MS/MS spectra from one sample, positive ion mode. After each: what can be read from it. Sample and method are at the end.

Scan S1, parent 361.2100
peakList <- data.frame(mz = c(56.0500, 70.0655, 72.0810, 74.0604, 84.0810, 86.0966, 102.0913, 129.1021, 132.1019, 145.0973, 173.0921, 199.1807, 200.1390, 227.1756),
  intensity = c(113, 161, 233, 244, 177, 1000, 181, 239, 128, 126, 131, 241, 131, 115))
Best ion formula, uncertain: C15H29N4O6+. Another ion of the same compound would help confirm this. Estimated probability 0.68. It comes off at 84 s.
Peak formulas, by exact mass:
  56.0500 C3H6N+
  70.0655 C4H8N+
  72.0810 C4H10N+
  74.0604 C3H8NO+
  84.0810 C5H10N+
  86.0966 C5H12N+
  102.0913 C5H12NO+
  129.1021 C6H13N2O+
  132.1019 C6H14NO2+
  145.0973 C6H13N2O2+
  173.0921 C7H13N2O3+
  199.1807 C11H23N2O+
  200.1390 C9H18N3O2+
  227.1756 C12H23N2O2+

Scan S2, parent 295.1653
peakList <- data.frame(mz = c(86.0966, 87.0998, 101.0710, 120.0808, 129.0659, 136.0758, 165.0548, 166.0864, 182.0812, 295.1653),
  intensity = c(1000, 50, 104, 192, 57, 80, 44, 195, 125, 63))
[M+H]+ of C15H22N2O4; a weak lead is H-Leu-Tyr-OH, CC(C)CC(N)C(=O)NC(Cc1ccc(O)cc1)C(=O)O or something close to it. Estimated probability 0.62. It comes off at 84 s.
Peak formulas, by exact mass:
  86.0966 C5H12N+
  101.0710 C4H9N2O+
  120.0808 C8H10N+
  129.0659 C5H9N2O2+
  136.0758 C8H10NO+
  165.0548 C9H9O3+
  166.0864 C9H12NO2+
  182.0812 C9H12NO3+
  295.1653 C15H23N2O4+ precursor
Ranked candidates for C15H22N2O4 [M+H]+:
  0.62 H-Leu-Tyr-OH, CC(C)CC(N)C(=O)NC(Cc1ccc(O)cc1)C(=O)O
  0.11 Ile-Tyr, CCC(C)C(N)C(=O)NC(Cc1ccc(O)cc1)C(=O)O
  0.27 something else

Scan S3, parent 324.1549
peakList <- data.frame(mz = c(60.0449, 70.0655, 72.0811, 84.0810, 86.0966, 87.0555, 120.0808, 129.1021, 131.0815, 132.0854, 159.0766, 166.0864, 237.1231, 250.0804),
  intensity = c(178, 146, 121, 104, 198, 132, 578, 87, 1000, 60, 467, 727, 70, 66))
[M+H]+ of C15H21N3O5; probably Ala-Ser-Phe, CC(N)C(=O)NC(CO)C(=O)NC(Cc1ccccc1)C(=O)O or a near isomer. Estimated probability 0.75. It comes off at 85 s.
Peak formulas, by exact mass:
  60.0449 C2H6NO+
  70.0655 C4H8N+
  72.0811 C4H10N+
  84.0810 C5H10N+
  86.0966 C5H12N+
  87.0555 C3H7N2O+
  120.0808 C8H10N+
  129.1021 C6H13N2O+
  131.0815 C5H11N2O2+
  159.0766 C6H11N2O3+
  166.0864 C9H12NO2+
  237.1231 C12H17N2O3+ loss of C3H5NO2
Ranked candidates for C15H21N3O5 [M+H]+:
  0.75 Ala-Ser-Phe, CC(N)C(=O)NC(CO)C(=O)NC(Cc1ccccc1)C(=O)O
  0.25 something else

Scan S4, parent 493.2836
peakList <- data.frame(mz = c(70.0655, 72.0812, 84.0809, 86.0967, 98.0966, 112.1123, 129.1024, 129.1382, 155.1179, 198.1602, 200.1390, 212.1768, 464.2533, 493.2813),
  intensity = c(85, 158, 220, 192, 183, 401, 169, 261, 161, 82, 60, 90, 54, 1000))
[M+H]+ of C28H36N4O4; a weak lead is O=C1C2c3cc(ccc3OC2c2ccc(O)cc2)C2CC(O)=NCCCN1CCCCNCCCN2 or something close to it. Likely class: 2-arylbenzofuran flavonoids. Estimated probability 0.52. It comes off at 85 s.
Peak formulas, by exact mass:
  70.0655 C4H8N+
  72.0812 C4H10N+
  84.0809 C5H10N+
  86.0967 C5H12N+
  98.0966 C6H12N+
  112.1123 C7H14N+
  129.1024 C6H13N2O+
  129.1382 C7H17N2+
  155.1179 C8H15N2O+
  198.1602 C10H20N3O+
  200.1390 C9H18N3O2+
  212.1768 C11H22N3O+
  464.2533 C27H34N3O4+ loss of CH3N
  493.2813 C28H37N4O4+ precursor
Ranked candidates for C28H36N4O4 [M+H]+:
  0.36 O=C1C2c3cc(ccc3OC2c2ccc(O)cc2)C2CC(O)=NCCCN1CCCCNCCCN2
  0.12 O=C1CC2NCCCNCCCCN(CCCN1)C(=O)C1c3c(cccc32)OC1c1ccc(O)cc1
  0.09 O=C1CC2NCCCNCCCCN(CCCN1)C(=O)C=Cc1ccc(O)c(c1)Oc1ccc2cc1
  0.06 O=C1CC2NCCCCNCCCN(CCCN1)C(=O)C1c3cc2ccc3OC1c1ccc(O)cc1
  0.37 something else

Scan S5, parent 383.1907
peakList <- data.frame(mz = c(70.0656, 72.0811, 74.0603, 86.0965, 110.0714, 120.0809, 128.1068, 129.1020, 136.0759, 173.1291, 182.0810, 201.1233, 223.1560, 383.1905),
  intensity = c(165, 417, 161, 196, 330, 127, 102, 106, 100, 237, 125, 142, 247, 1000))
Best ion formula, uncertain: C15H28N4NaO6+. Another ion of the same compound would help confirm this. Estimated probability 0.66. It comes off at 85 s.
Peak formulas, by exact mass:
  70.0656 C4H8N+
  72.0811 C4H10N+
  74.0603 C3H8NO+
  86.0965 C5H12N+
  110.0714 C5H8N3+
  120.0809 C8H10N+
  128.1068 C7H14NO+
  129.1020 C6H13N2O+
  136.0759 C8H10NO+
  182.0810 C9H12NO3+
  201.1233 C9H17N2O3+
  223.1560 C11H19N4O+
  383.1905 C15H28N4NaO6+ precursor

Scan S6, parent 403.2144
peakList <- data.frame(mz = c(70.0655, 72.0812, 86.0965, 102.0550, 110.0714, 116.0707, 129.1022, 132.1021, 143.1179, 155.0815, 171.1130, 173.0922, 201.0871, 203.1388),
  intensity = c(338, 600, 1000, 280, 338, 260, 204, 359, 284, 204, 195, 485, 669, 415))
Small ions: 116.0707 C5H10NO2+, 102.0550 C4H8NO2+, 86.0965 C5H12N+, 72.0812 C4H10N+, 70.0655 C4H8N+. No formula scored well. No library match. It comes off at 85 s.

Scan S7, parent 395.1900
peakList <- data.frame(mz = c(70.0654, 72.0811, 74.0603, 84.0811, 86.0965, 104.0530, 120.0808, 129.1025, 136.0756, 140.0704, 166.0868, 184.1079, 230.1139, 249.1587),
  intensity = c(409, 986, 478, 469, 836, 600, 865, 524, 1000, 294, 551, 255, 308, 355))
Small ions: 120.0808 C8H10N+, 86.0965 C5H12N+, 84.0811 C5H10N+, 74.0603 C3H8NO+, 72.0811 C4H10N+, 70.0654 C4H8N+. No formula scored well. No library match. It comes off at 86 s.

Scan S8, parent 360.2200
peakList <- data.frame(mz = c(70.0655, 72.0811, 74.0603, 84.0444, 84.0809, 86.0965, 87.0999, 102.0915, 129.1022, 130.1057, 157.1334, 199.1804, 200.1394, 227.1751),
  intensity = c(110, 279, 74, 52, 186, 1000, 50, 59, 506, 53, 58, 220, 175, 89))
Small ions: 86.0965 C5H12N+, 84.0809 C5H10N+, 84.0444 C4H6NO+, 74.0603 C3H8NO+, 72.0811 C4H10N+, 70.0655 C4H8N+. No formula scored well. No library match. It comes off at 86 s.

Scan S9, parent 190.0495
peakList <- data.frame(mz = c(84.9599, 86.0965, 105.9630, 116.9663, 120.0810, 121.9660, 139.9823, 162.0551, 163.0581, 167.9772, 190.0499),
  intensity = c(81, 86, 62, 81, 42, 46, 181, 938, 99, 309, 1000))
Likely Kynurenic acid, O=C(O)c1cc(=O)c2ccccc2[nH]1 (C10H7NO3, [M+H]+). Likely class: Quinolines and derivatives. Estimated probability 0.74. It comes off at 86 s.
Peak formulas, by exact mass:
  162.0551 C9H8NO2+ loss of CO
  190.0499 C10H8NO3+ precursor
Ranked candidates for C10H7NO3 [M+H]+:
  0.74 Kynurenic acid, O=C(O)c1cc(=O)c2ccccc2[nH]1
  0.26 something else

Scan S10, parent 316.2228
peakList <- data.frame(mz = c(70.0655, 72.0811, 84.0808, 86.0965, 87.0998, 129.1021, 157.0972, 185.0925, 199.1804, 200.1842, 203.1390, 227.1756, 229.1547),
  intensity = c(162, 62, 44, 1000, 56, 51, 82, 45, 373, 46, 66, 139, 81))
Likely formula C15H29N3O4 ([M+H]+, ion C15H30N3O4+). This scan alone may not settle the call. Estimated probability 0.85. It comes off at 87 s.
Peak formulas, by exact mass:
  70.0655 C4H8N+
  72.0811 C4H10N+
  84.0808 C5H10N+
  86.0965 C5H12N+
  129.1021 C6H13N2O+
  157.0972 C7H13N2O2+
  185.0925 C8H13N2O3+
  199.1804 C11H23N2O+
  203.1390 C9H19N2O3+
  227.1756 C12H23N2O2+ loss of C3H7NO2
  229.1547 C11H21N2O3+ loss of C4H9NO

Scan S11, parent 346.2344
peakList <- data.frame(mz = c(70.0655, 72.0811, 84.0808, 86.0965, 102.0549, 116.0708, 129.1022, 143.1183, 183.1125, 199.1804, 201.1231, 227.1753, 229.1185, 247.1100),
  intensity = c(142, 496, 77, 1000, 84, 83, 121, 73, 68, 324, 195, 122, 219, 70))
[M+H]+ of C16H31N3O5; a weak lead is Leu-Thr-Ile, CCC(C)C(NC(=O)C(NC(=O)C(N)CC(C)C)C(C)O)C(=O)O or something close to it. Likely class: Polypeptides. Estimated probability 0.51. It comes off at 87 s.
Peak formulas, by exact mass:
  70.0655 C4H8N+
  72.0811 C4H10N+
  84.0808 C5H10N+
  86.0965 C5H12N+
  102.0549 C4H8NO2+
  116.0708 C5H10NO2+
  129.1022 C6H13N2O+
  143.1183 C7H15N2O+
  183.1125 C9H15N2O2+
  199.1804 C11H23N2O+
  201.1231 C9H17N2O3+
  227.1753 C12H23N2O2+
  229.1185 C10H17N2O4+

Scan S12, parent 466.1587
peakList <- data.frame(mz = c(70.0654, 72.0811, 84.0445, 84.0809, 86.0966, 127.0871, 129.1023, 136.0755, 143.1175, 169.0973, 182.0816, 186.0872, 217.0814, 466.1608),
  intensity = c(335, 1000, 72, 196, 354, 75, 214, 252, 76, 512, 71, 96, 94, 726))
Small ions: 127.0871 C6H11N2O+, 86.0966 C5H12N+, 84.0809 C5H10N+, 84.0445 C4H6NO+, 72.0811 C4H10N+, 70.0654 C4H8N+. Formula candidates: C17H29N3O10P+ (score 0.17, explains 100%). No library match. It comes off at 88 s.

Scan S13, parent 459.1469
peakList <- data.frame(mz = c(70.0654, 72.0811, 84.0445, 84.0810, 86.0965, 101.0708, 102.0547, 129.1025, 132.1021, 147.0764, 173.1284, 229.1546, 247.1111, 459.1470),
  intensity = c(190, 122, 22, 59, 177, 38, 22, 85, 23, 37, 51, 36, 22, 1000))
Small ions: 147.0764 C5H11N2O3+, 102.0547 C4H8NO2+, 101.0708 C4H9N2O+, 86.0965 C5H12N+, 84.0810 C5H10N+, 84.0445 C4H6NO+, 72.0811 C4H10N+, 70.0654 C4H8N+. Formula candidates: C16H23N6O10+ (score 0.25, explains 100%). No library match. It comes off at 88 s.

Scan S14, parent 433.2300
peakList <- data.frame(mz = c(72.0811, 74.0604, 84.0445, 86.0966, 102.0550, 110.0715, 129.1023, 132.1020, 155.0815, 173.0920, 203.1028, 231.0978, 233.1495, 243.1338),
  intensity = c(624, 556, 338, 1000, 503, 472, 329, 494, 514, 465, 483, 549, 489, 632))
Likely formula C18H32N4O8 ([M+H]+, ion C18H33N4O8+). Estimated probability 0.71. It comes off at 90 s.
Peak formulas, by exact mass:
  72.0811 C4H10N+
  74.0604 C3H8NO+
  84.0445 C4H6NO+
  86.0966 C5H12N+
  102.0550 C4H8NO2+
  110.0715 C5H8N3+
  129.1023 C6H13N2O+
  132.1020 C6H14NO2+
  155.0815 C7H11N2O2+
  173.0920 C7H13N2O3+
  203.1028 C8H15N2O4+
  231.0978 C9H15N2O5+
  233.1495 C10H21N2O4+
  243.1338 C11H19N2O4+

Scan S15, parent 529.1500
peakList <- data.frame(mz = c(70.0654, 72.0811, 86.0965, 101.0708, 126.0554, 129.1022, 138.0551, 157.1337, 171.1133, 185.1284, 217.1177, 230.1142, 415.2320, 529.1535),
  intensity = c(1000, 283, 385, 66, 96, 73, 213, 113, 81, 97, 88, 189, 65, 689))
Likely formula C24H28N6O2S3 ([M+H]+, ion C24H29N6O2S3+). This scan alone may not settle the call. Estimated probability 0.70. It comes off at 90 s.
Peak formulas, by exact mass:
  70.0654 C4H8N+
  72.0811 C4H10N+
  86.0965 C5H12N+
  101.0708 C4H9N2O+
  126.0554 C6H8NO2+
  129.1022 C6H13N2O+
  138.0551 C7H8NO2+
  157.1337 C8H17N2O+
  171.1133 C8H15N2O2+
  185.1284 C9H17N2O2+
  529.1535 C24H29N6O2S3+ precursor
Ranked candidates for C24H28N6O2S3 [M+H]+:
  0.34 CN1CCN(c2ccc(S(=O)(=O)c3ccc(N4CCN(C)CC4)c(N=C=S)c3)cc2N=C=S)CC1
  0.66 something else

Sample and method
Species: Rattus norvegicus
Acquired on: Q Exactive
Study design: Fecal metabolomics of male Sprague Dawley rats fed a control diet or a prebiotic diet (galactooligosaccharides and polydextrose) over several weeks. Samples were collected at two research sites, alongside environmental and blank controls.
Run details: material: feces
Data set: ONR RatStudy
